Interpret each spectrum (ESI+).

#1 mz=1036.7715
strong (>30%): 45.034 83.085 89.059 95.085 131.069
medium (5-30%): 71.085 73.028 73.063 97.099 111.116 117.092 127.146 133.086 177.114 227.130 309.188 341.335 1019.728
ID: Low-mass fragments fit 133.086 C6H13O3+, 111.116 C8H15+, 95.085 C7H11+, 89.059 C4H9O2+, 83.085 C6H11+, 73.028 C3H5O2+, 71.085 C5H11+, 45.034 C2H5O+. Formula: undetermined. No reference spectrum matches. Retention 9.6 min.

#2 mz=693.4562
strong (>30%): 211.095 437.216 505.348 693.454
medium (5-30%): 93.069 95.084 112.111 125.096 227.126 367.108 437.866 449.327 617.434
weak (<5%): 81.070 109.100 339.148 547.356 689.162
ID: Low-mass fragments fit 125.096 C8H13O+, 112.111 C7H14N+, 93.069 C7H9+, 81.070 C6H9+. Formula: undetermined. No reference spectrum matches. Retention 9.7 min.

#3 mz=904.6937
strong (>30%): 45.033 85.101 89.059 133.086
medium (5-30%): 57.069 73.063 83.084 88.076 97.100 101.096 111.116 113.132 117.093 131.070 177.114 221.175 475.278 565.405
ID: Low-mass fragments fit 131.070 C6H11O3+, 113.132 C8H17+, 111.116 C8H15+, 101.096 C6H13O+, 97.100 C7H13+, 89.059 C4H9O2+, 88.076 C4H10NO+, 85.101 C6H13+, 57.069 C4H9+, 45.033 C2H5O+. Formula: undetermined. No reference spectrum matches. Retention 9.7 min.

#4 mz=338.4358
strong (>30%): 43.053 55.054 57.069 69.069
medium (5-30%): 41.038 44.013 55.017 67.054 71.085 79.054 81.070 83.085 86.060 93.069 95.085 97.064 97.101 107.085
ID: Low-mass fragments fit 107.085 C8H11+, 97.101 C7H13+, 95.085 C7H11+, 93.069 C7H9+, 86.060 C4H8NO+, 83.085 C6H11+, 81.070 C6H9+, 79.054 C6H7+, 71.085 C5H11+, 69.069 C5H9+, 67.054 C5H7+, 57.069 C4H9+, 55.054 C4H7+, 55.017 C3H3O+, 43.053 C3H7+, 41.038 C3H5+. Formula: undetermined. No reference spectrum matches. Retention 9.8 min.

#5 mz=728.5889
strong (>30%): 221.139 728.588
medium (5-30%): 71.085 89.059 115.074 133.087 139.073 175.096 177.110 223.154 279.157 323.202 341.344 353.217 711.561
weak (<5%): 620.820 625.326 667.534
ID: Best ion formula, uncertain: C38H82NO11+. Estimated probability 0.74. Retention 9.8 min.
Fragment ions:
  728.588 C38H82NO11+ (precursor)
  711.561 C38H79O11+ (NH3 lost)
  667.534 C36H75O10+ (C2H7NO lost)
  353.217 C16H33O8+
  279.157 C16H23O4+
  223.154 C10H23O5+
  175.096 C8H15O4+
  71.085 C5H11+

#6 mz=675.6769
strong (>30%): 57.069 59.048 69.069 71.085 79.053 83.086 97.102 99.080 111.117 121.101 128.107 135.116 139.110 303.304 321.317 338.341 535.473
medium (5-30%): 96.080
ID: A weak lead: FA 22:1 amide, C22H43NO, [2M+H]+. This ion alone may not settle the call. Estimated probability 0.51. Retention 9.8 min.
Fragment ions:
  338.341 C22H44NO+
  303.304 C22H39+
  135.116 C10H15+
  128.107 C7H14NO+
  121.101 C9H13+
  111.117 C8H15+
  99.080 C6H11O+
  97.102 C7H13+
  96.080 C6H10N+
  83.086 C6H11+
  79.053 C6H7+
  71.085 C5H11+
  69.069 C5H9+
  59.048 C3H7O+
  57.069 C4H9+

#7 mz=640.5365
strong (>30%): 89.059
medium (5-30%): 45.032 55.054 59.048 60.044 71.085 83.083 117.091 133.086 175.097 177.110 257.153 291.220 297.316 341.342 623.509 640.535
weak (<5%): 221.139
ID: C34H74NO9+; most likely C34H70O9 as [M+NH4]+. No structure assigned. Estimated probability 0.74. Retention 9.8 min.
Fragment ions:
  640.535 C34H74NO9+ (precursor)
  623.509 C34H71O9+ (NH3 lost)
  341.342 C22H45O2+
  257.153 C17H21O2+
  175.097 C8H15O4+
  117.091 C6H13O2+
  71.085 C5H11+
  59.048 C3H7O+
  55.054 C4H7+
  45.032 C2H5O+
Chance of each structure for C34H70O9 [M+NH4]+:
  CCCCCCCCCCCCCCCCCCOCCOCCOCCOCCOCCOCCOCCOCCO, p=39%
  CCCCCCCCCCOCCOCCOCCOCCOCCOCCOCCOCCOCCCCCCCC, p=10%
  CCCCCCCCCCCCOCCOCCOCCOCCOCCOCCOCCOCCOCCCCCC, p=7%
  something else, p=44%

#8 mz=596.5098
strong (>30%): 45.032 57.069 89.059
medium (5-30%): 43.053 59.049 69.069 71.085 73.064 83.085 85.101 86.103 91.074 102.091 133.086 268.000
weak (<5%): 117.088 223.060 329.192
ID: C32H70NO8+; most likely C32H66O8 as [M+NH4]+. No structure assigned. Likely class: Organooxygen compounds. Estimated probability 0.88. Retention 9.8 min.
Fragment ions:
  91.074 C4H11O2+
  85.101 C6H13+
  83.085 C6H11+
  73.064 C4H9O+
  71.085 C5H11+
  69.069 C5H9+
  59.049 C3H7O+
  57.069 C4H9+
  45.032 C2H5O+
  43.053 C3H7+
Chance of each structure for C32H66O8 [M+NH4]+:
  CCCCCCCCCCCCCCCCCCOCCOCCOCCOCCOCCOCCOCCO, p=46%
  something else, p=54%

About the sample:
Instrument: 6545 Q-TOF LC/MS
Run details: run type: blank
Data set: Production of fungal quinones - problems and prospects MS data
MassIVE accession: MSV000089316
